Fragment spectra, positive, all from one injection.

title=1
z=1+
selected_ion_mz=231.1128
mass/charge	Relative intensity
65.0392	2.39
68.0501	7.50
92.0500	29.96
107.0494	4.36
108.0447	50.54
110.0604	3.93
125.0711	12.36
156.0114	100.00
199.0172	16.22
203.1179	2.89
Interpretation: Ion formula C13H15N2O2+; adduct and structure open. A better scan would help confirm this. Much of the strong signal is not assigned to this ion. Retention time: 0.9 min.

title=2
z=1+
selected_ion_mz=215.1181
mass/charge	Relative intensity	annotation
56.0502	5.31	C3H6N+
57.0705	2.79
58.0658	7.41	C3H8N+
70.0658	2.14
74.0608	2.12
85.0401	3.07
86.0970	17.29
101.0712	2.00
113.0713	10.26	C5H9N2O+
113.1076	2.45
114.0916	2.66
126.1281	3.16
130.0657	2.75
141.0663	4.66
141.1023	17.43
141.1384	5.89
160.1123	5.38	C11H14N+ (C2HNO lost)
169.1336	30.98
170.0964	7.75	C12H12N+ (CH3NO lost)
174.0220	3.53
187.1231	100.00	C12H15N2+ (CO lost)
197.1283	14.17
215.1178	93.36	precursor
Interpretation: Ion formula C13H15N2O+; adduct and structure open. A better scan would help confirm this. Retention time: 1.0 min.

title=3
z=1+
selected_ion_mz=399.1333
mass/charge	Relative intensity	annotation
68.0502	2.06
72.0813	5.65	C4H10N+
92.0498	8.56	C6H6N+
99.0555	4.81	C4H7N2O+
108.0446	13.23	C6H6NO+
113.1076	25.34	C6H13N2+
141.1023	51.76	C7H13N2O+
156.0114	100.00	C6H6NO2S+
169.0972	40.11	C8H13N2O2+
231.0430	5.56	C8H11N2O4S+
Interpretation: Likely formula C16H22N4O6S ([M+H]+, ion C16H23N4O6S+). Retention time: 0.9 min.

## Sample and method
Organism: Bacillus subtilis
Treatment: asulam
Project: ChemProp2-Xenobiotic Metabolism
Keywords: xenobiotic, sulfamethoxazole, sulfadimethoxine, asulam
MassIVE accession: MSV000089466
